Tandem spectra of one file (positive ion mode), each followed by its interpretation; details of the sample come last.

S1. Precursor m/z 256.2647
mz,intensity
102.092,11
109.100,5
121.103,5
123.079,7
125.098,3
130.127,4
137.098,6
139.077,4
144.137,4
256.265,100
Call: Ion C16H34NO+, likely [M+H]+ of C16H33NO; structure open. Elutes at 7.8 min.

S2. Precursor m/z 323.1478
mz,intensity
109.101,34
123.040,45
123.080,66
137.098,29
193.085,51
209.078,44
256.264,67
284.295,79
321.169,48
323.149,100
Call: Best ion formula, uncertain: C16H20N4NaO2+. Elutes at 9.1 min.
Peak assignments: 109.101 C8H13+; 209.078 C10H10N4Na+; 323.149 C16H20N4NaO2+ (precursor)

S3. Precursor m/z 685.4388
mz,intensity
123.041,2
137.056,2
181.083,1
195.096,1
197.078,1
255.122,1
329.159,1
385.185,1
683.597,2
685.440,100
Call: Best ion formula, uncertain: C42H63NaO4P+. This ion alone may not settle the call. Elutes at 11.2 min.

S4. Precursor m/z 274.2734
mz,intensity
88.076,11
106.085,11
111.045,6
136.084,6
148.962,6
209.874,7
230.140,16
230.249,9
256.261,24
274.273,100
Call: Ion C16H36NO2+, likely [M+H]+ of C16H35NO2; structure open. Elutes at 12.2 min.
Candidates, with the chance of each: Lauryldiethanolamine, CCCCCCCCCCCCN(CCO)CCO as [M+H]+ (0.30); Palmitic acid, CCCCCCCCCCCCCCCC(=O)O as [M+NH4]+ (0.19); other (0.51)
Peak assignments: 88.076 C4H10NO+; 106.085 C4H12NO2+; 230.249 C14H32NO+ (C2H4O lost); 256.261 C16H34NO+ (H2O lost); 274.273 C16H36NO2+ (precursor)

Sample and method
MS platform: maXis
Sample metadata: run type: blank
Data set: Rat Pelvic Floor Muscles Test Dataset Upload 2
Keywords: rat, pelvic floor muscles, pregnancy
Repository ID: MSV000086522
